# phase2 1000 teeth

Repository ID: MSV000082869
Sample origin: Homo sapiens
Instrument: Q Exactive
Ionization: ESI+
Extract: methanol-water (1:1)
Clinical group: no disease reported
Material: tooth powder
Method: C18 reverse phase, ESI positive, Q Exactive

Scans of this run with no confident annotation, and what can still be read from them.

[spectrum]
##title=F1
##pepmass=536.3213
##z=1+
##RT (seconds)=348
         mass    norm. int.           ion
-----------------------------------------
     231.1380          1000   C15H19O2+
     291.1588           893   C17H23O4+
     191.1066           511   C12H15O2+
     163.1118           462    C11H15O+
     263.1641           457   C16H23O3+
     323.1852           428   C18H27O5+
     333.1694           405   C19H25O5+
     319.1539           337   C18H23O5+
     203.1431           304    C14H19O+
     351.1804           282   C19H27O6+
     259.1328           264   C16H19O3+
     251.1277           210   C14H19O4+
     223.1331           163   C13H19O3+
     273.1482           157   C17H21O3+
     213.1276           153    C15H17O+
     255.1591           150   C14H23O4+
     383.2068           134   C20H31O7+
     122.0964           131     C8H12N+
Tentative composition C29H46NO8+. Estimated probability 0.78.

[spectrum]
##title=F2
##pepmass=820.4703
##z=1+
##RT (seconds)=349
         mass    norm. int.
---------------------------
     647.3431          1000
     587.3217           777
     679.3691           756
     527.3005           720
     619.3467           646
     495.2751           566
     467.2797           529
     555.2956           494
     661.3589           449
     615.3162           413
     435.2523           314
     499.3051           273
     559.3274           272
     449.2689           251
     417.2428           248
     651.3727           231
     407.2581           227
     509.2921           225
Formula: undetermined. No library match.

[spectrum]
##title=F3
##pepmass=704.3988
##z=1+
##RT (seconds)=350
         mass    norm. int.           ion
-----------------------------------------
     113.0597          1000     C6H9O2+
     184.0734           176   C9H12O4+•
     704.4021           147 C38H58NO11+ (precursor)
     335.1847            64   C19H27O5+
     291.1593            43   C17H23O4+
Ion C38H58NO11+, likely [M+NH4]+ of C38H54O11; structure open. This scan alone may not settle the call. Estimated probability 0.77.
